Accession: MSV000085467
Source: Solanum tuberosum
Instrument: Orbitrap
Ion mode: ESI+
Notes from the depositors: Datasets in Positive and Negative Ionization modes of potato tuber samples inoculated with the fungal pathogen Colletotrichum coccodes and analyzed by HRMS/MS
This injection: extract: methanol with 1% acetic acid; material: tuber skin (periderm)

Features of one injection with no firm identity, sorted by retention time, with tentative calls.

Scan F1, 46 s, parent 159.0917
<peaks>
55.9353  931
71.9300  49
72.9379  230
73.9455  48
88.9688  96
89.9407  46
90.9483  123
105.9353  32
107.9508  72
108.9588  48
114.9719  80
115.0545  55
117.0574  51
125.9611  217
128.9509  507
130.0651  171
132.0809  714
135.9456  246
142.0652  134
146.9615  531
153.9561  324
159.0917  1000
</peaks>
Likely inorganic or metal-containing ion.

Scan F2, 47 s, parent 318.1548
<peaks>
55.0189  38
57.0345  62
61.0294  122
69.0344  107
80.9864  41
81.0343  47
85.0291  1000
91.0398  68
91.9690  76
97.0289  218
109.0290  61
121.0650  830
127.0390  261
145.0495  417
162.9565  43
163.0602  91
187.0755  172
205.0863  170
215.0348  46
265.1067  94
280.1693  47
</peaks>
[M+NH4]+ of C14H20O7; a weak lead is Salidroside, OCC1OC(OCCc2ccc(O)cc2)C(O)C(O)C1O or something close to it.
Possible structures for C14H20O7 [M+NH4]+ (probability): Salidroside, OCC1OC(OCCc2ccc(O)cc2)C(O)C(O)C1O (0.68) | OCCc1ccc(OC2OC(CO)C(O)C(O)C2O)cc1 (0.09) | not listed (0.23)
Assigned peaks: m/z 57.0345 C3H5O+ | m/z 61.0294 C2H5O2+ | m/z 69.0344 C4H5O+ | m/z 81.0343 C5H5O+ | m/z 85.0291 C4H5O2+ | m/z 91.0398 C3H7O3+ | m/z 97.0289 C5H5O2+ | m/z 109.0290 C6H5O2+ | m/z 121.0650 C8H9O+ loss of C6H15NO6 | m/z 127.0390 C6H7O3+ loss of C8H17NO4 | m/z 145.0495 C6H9O4+ loss of C8H15NO3 | m/z 163.0602 C6H11O5+ loss of C8H13NO2 | m/z 187.0755 C12H11O2+ loss of C2H13NO5 | m/z 205.0863 C12H13O3+ loss of C2H11NO4 | m/z 265.1067 C14H17O5+ loss of 2 H2O + NH3

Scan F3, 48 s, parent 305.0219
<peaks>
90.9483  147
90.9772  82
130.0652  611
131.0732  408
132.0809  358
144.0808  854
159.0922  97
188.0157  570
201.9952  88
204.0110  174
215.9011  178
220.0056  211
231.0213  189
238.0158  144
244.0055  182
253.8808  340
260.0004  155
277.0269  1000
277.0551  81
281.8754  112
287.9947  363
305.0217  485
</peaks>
Likely iron adduct ion: FeC12H13N2O4+.

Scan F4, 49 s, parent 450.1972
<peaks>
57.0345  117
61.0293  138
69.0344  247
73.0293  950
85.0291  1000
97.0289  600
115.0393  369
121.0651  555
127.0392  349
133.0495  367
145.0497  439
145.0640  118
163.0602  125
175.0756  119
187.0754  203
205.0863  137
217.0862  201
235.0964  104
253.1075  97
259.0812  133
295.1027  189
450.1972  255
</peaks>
[M+NH4]+ of C19H28O11; a weak lead is OCC1OC(OCCc2ccc(O)cc2)C(OC2OCC(O)C(O)C2O)C(O)C1O or something close to it.
Possible structures for C19H28O11 [M+NH4]+ (probability): OCC1OC(OCCc2ccc(O)cc2)C(OC2OCC(O)C(O)C2O)C(O)C1O (0.29) | OCCc1ccc(OC2OC(COC3OCC(O)C(O)C3O)C(O)C(O)C2O)cc1 (0.09) | Oc1ccc(CCOC2OC(COC3OCC(O)C(O)C3O)C(O)C(O)C2O)cc1 (0.08) | Darendoside A, OCC1OC(OCCc2ccc(O)cc2)C(OC2OCC(O)(CO)C2O)C(O)C1O (0.03) | not listed (0.51)
Assigned peaks: m/z 57.0345 C3H5O+ | m/z 61.0293 C2H5O2+ | m/z 69.0344 C4H5O+ | m/z 73.0293 C3H5O2+ | m/z 85.0291 C4H5O2+ | m/z 97.0289 C5H5O2+ | m/z 115.0393 C5H7O3+ | m/z 121.0651 C8H9O+ | m/z 127.0392 C6H7O3+ | m/z 133.0495 C5H9O4+ | m/z 145.0497 C6H9O4+ | m/z 163.0602 C6H11O5+ | m/z 175.0756 C11H11O2+ | m/z 187.0754 C12H11O2+ | m/z 205.0863 C12H13O3+ | m/z 217.0862 C13H13O3+ | m/z 235.0964 C13H15O4+ | m/z 253.1075 C13H17O5+ loss of C6H15NO6 | m/z 259.0812 C11H15O7+ loss of C8H17NO4 | m/z 295.1027 C11H19O9+ loss of C8H13NO2 | m/z 450.1972 C19H32NO11+ precursor

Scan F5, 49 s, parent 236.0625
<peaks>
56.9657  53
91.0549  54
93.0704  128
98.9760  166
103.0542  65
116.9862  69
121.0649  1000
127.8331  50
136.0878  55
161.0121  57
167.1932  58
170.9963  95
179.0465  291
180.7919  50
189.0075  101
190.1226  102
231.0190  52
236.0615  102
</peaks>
No annotation.

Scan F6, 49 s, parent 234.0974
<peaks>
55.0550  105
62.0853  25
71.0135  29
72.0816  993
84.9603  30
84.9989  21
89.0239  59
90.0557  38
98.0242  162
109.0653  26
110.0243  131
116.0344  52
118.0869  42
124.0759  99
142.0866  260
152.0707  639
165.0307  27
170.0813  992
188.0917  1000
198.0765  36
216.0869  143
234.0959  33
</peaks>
[M+H]+ of C9H15NO6; best candidate, uncertain: CC(C)C(NC(=O)C(O)CC(=O)O)C(=O)O.
Possible structures for C9H15NO6 [M+H]+ (probability): CC(C)C(NC(=O)C(O)CC(=O)O)C(=O)O (0.56) | CC(C)C(NC(=O)CC(O)C(=O)O)C(=O)O (0.15) | not listed (0.29)
Assigned peaks: m/z 55.0550 C4H7+ loss of C5H9NO6 | m/z 72.0816 C4H10N+ loss of C5H6O6 | m/z 89.0239 C3H5O3+ loss of C6H11NO3 | m/z 98.0242 C4H4NO2+ loss of C5H12O4 | m/z 110.0243 C5H4NO2+ loss of C4H12O4 | m/z 116.0344 C4H6NO3+ loss of C5H10O3 | m/z 118.0869 C5H12NO2+ loss of C4H4O4 | m/z 124.0759 C7H10NO+ loss of C2H6O5 | m/z 142.0866 C7H12NO2+ loss of C2H4O4 | m/z 152.0707 C8H10NO2+ loss of CH6O4 | m/z 170.0813 C8H12NO3+ loss of CH2O2 + H2O | m/z 188.0917 C8H14NO4+ loss of CH2O2 | m/z 216.0869 C9H14NO5+ loss of H2O | m/z 234.0959 C9H16NO6+ precursor

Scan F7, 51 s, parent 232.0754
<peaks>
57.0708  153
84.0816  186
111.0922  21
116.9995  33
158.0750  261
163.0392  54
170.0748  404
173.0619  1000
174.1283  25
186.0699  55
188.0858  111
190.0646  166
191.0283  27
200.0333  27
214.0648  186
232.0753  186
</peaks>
[M+H]+ of C8H13N3O3S, probably 2-[(5-tert-butyl-1H-1,2,4-triazol-3-yl)sulfinyl]acetic acid, CC(C)(C)c1nc(S(=O)CC(=O)O)n[nH]1.
Possible structures for C8H13N3O3S [M+H]+ (probability): 2-[(5-tert-butyl-1H-1,2,4-triazol-3-yl)sulfinyl]acetic acid, CC(C)(C)c1nc(S(=O)CC(=O)O)n[nH]1 (0.77) | not listed (0.23)
Assigned peaks: m/z 57.0708 C4H9+ from *C(C)(C)C | m/z 84.0816 C5H10N+ loss of C3H4N2O3S | m/z 158.0750 C6H12N3S+ loss of C2H2O3 | m/z 170.0748 C7H12N3S+ loss of CH2O3 | m/z 186.0699 C7H12N3OS+ loss of CH2O2 | m/z 188.0858 C7H14N3OS+ loss of CO2 | m/z 190.0646 C6H12N3O2S+ loss of C2H2O | m/z 214.0648 C8H12N3O2S+ loss of H2O | m/z 232.0753 C8H14N3O3S+ precursor

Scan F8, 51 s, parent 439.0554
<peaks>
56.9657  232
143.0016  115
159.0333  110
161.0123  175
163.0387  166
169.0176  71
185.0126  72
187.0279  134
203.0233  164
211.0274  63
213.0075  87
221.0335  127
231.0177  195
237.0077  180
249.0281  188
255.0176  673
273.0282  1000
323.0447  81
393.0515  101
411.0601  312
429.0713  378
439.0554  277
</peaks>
Likely metal adduct ion.
